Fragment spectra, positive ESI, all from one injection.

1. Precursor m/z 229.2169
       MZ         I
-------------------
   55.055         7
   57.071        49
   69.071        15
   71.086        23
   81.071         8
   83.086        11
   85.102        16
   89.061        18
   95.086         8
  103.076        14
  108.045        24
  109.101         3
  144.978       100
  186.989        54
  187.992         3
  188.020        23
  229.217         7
Ion C14H29O2+, likely [M+H]+ of C14H28O2; structure open. Elutes at 2117 s.

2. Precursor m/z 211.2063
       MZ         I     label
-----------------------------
   55.055         5   C4H7+
   57.071       100   C4H9+
   59.050         8  C3H7O+
   67.055        24   C5H7+
   69.071        17   C5H9+
   71.086        71  C5H11+
   81.071        29   C6H9+
   83.087         6  C6H11+
   85.102        33  C6H13+
   95.086        43  C7H11+
  105.034        24
  109.102        21  C8H13+
  123.117         9  C9H15+
  133.102         5
  149.060        78
  168.077        16
  170.017         5
  171.100         6
[M+H-H2O]+ of C14H28O2; a weak lead is Myristic acid, CCCCCCCCCCCCCC(=O)O or something close to it. Likely class: Fatty Acyls. Elutes at 2116 s.
Candidates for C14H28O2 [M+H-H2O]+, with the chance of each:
  Myristic acid, CCCCCCCCCCCCCC(=O)O 0.32
  2-hydroxytetradecan-5-one, CCCCCCCCCC(=O)CCC(C)O 0.08
  1-hydroxytetradecan-4-one, CCCCCCCCCCC(=O)CCCO 0.05
  other 0.55

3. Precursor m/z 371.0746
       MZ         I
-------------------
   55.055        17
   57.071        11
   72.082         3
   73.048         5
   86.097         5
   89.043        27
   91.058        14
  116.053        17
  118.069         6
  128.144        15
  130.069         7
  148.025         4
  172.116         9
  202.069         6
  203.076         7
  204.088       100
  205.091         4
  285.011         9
Low-mass fragments fit 128.144 C8H18N+, 86.097 C5H12N+, 57.071 C4H9+, 55.055 C4H7+. Elutes at 2158 s.

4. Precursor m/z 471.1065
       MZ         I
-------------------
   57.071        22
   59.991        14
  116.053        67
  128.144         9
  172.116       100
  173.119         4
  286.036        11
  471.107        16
Likely aluminium adduct ion: AlC17H25O12Na+. Elutes at 2475 s.

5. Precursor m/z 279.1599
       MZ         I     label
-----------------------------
   57.071        17   C4H9+
  149.024       100 C8H5O3+
  150.027         6
  166.087        18
Ion C16H23O4+, likely [M+H]+ of C16H22O4; structure open. This scan alone may not settle the call. Elutes at 2112 s.
Candidates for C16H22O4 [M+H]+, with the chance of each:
  Dibutyl phthalate, CCCCOC(=O)c1ccccc1C(=O)OCCCC 0.30
  Diisobutyl phthalate, CC(C)COC(=O)c1ccccc1C(=O)OCC(C)C 0.10
  MEHP, CCCCC(CC)COC(=O)c1ccccc1C(=O)O 0.06
  Octyl hydrogen phthalate, CCCCCCCCOC(=O)c1ccccc1C(=O)O 0.04
  other 0.50

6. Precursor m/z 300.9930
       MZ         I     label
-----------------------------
   57.071         1
   62.061         2
   69.071         2
   71.086         1
   81.071         1
   83.086         1
   89.060         1
   95.086         1
   97.102         1
  109.102         1
  123.117         1
  148.076         1
  165.978        16 C7H4NS2+
  179.091         1
  183.990         1
  300.993       100 C14H9N2S3+ precursor
Ion C14H9N2S3+, likely [M+H]+ of C14H8N2S3; structure open. This scan alone may not settle the call. Elutes at 2087 s.
Candidates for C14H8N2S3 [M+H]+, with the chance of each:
  2-(1,3-benzothiazol-2-ylsulfanyl)-1,3-benzothiazole, c1ccc2sc(Sc3nc4ccccc4s3)nc2c1 0.19
  1-isothiocyanato-4-(4-isothiocyanatophenyl)sulfanylbenzene, S=C=Nc1ccc(Sc2ccc(N=C=S)cc2)cc1 0.07
  other 0.74

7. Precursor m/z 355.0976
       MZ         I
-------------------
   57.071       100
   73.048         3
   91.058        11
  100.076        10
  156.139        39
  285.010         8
Low-mass fragments fit 100.076 C5H10NO+, 57.071 C4H9+. Tentative formulas, best first: C15H19N2O6S+ (score 0.09, explains 81%). Elutes at 2082 s.

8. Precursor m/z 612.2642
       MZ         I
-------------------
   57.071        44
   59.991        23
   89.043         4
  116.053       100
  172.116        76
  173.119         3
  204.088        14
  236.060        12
Tentative formulas, best first: C33H42NO8S+ (score 0.55, explains 93%). If right, neutral C33H41NO8S, [M+H]+. Under C33H42NO8S+: fragments: 236.060 C8H14NO5S+, 204.088 C8H14NO5+, 172.116 C9H18NS+, 116.053 C5H10NS+, 59.991 CH2NS+, 57.071 C4H9+. Elutes at 2247 s.

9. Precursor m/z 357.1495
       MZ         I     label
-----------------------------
   57.071         4   C4H9+
  116.054         7 C5H10NS+
  138.038        23 C7H8NS+
  152.053        58 C8H10NS+
  153.061       100 C8H11NS+•
  154.064         3
  170.009         8 C7H8NS2+
  172.116        19 C9H18NS+
  184.025        11 C8H10NS2+
  185.033        98 C8H11NS2+•
  186.036         4
  236.060        10 C9H18NS3+
Ion C17H29N2S3+, likely [M+H]+ of C17H28N2S3; structure open. Elutes at 2126 s.
Candidates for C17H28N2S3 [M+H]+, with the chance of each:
  CCCCN(CCCC)C(=S)SSc1ccc(N(C)C)cc1 (in silico) 0.16
  CC(C)CN(CC(C)C)C(=S)SSc1ccc(N(C)C)cc1 (in silico) 0.04
  other 0.80

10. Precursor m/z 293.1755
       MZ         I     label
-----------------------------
   57.071        54   C4H9+
   69.071         4   C5H9+
   71.086        53  C5H11+
   91.055        21   C7H7+
   93.071        16   C7H9+
   95.086         4
  101.060         4 C5H9O2+
  105.034        58  C7H5O+
  106.037         3
  116.053         8
  149.024        15 C8H5O3+
  157.050         7 C7H9O4+
  172.116         6
  174.092         5
  181.050       100 C9H9O4+
  182.053         5
  203.094         9
  293.176         4 C17H25O4+ precursor
[M+H]+ of C17H24O4; a weak lead is 4-O-(2-ethylhexyl) 1-O-methyl benzene-1,4-dicarboxylate, CCCCC(CC)COC(=O)c1ccc(C(=O)OC)cc1 or something close to it. Likely class: Benzene and substituted derivatives. Elutes at 2093 s.
Candidates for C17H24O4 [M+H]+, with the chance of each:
  4-O-(2-ethylhexyl) 1-O-methyl benzene-1,4-dicarboxylate, CCCCC(CC)COC(=O)c1ccc(C(=O)OC)cc1 0.25
  1-O-methyl 4-O-octyl benzene-1,4-dicarboxylate, CCCCCCCCOC(=O)c1ccc(C(=O)OC)cc1 0.18
  other 0.57

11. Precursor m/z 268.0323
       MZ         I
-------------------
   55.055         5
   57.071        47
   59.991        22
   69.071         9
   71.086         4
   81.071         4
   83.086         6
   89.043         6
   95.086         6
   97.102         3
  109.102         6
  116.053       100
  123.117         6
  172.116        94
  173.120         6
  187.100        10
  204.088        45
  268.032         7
Low-mass fragments fit 57.071 C4H9+. Elutes at 2084 s.

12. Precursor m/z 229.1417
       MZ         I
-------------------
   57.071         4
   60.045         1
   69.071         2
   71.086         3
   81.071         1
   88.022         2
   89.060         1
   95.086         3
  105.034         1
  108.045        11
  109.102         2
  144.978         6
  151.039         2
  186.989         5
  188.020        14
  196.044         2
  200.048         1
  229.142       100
Ion formula probably C10H22NaO4+. This spectrum alone may not be enough to confirm it. Elutes at 2092 s.

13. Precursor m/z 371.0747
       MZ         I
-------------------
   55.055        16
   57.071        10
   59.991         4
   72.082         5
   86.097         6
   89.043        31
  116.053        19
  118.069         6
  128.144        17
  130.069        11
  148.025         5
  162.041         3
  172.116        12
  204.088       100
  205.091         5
Low-mass fragments fit 128.144 C8H18N+, 86.097 C5H12N+, 57.071 C4H9+, 55.055 C4H7+. Tentative formulas, best first: C15H19N2O5S2+ (score 0.16, explains 94%). Elutes at 2126 s.

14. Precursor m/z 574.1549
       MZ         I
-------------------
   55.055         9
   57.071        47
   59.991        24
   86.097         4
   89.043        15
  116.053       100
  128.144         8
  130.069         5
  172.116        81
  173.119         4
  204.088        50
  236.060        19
Low-mass fragments fit 128.144 C8H18N+, 57.071 C4H9+, 55.055 C4H7+. Tentative formulas, best first: C31H28NO8S+ (score 0.43, explains 92%); C19H32N3O15S+ (score 0.09, explains 92%). Elutes at 2129 s.

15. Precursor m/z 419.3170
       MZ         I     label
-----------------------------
   57.071        49   C4H9+
   71.086       100  C5H11+
   74.073         4
   85.102        60  C6H13+
  149.024        84 C8H5O3+
  255.872         4
  403.005         5
Ion C26H43O4+, likely [M+H]+ of C26H42O4; structure open. Elutes at 2593 s.
Candidates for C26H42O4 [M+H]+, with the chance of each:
  Diisononyl phthalate, CC(C)CCCCCCOC(=O)c1ccccc1C(=O)OCCCCCCC(C)C 0.30
  Bis(3,5,5-trimethylhexyl) phthalate, CC(CCOC(=O)c1ccccc1C(=O)OCCC(C)CC(C)(C)C)CC(C)(C)C 0.05
  bis(2,4-dimethylheptyl) benzene-1,2-dicarboxylate, CCCC(C)CC(C)COC(=O)c1ccccc1C(=O)OCC(C)CC(C)CCC 0.03
  other 0.62

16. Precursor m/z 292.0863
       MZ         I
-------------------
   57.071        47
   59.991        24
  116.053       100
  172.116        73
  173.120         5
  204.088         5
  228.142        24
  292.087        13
Neutral losses: C6H8O6 to 116.053. Low-mass fragments fit 57.071 C4H9+. Tentative formulas, best first: C11H18NO6S+ (score 0.33, explains 72%). Elutes at 2291 s.

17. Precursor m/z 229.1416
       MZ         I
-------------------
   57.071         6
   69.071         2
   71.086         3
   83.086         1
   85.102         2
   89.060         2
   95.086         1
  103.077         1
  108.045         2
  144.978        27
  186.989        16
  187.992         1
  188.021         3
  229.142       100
Ion formula probably C10H22NaO4+. This spectrum alone may not be enough to confirm it. Elutes at 2121 s.

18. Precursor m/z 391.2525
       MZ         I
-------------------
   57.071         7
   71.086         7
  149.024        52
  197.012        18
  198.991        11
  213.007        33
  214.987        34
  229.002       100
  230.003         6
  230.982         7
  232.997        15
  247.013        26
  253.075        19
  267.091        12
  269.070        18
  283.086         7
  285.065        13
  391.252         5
Low-mass fragments fit 71.086 C5H11+, 57.071 C4H9+. Elutes at 2360 s.

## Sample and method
Source given for the study: environmental samples
Method: hydroxyl derivatization
Study: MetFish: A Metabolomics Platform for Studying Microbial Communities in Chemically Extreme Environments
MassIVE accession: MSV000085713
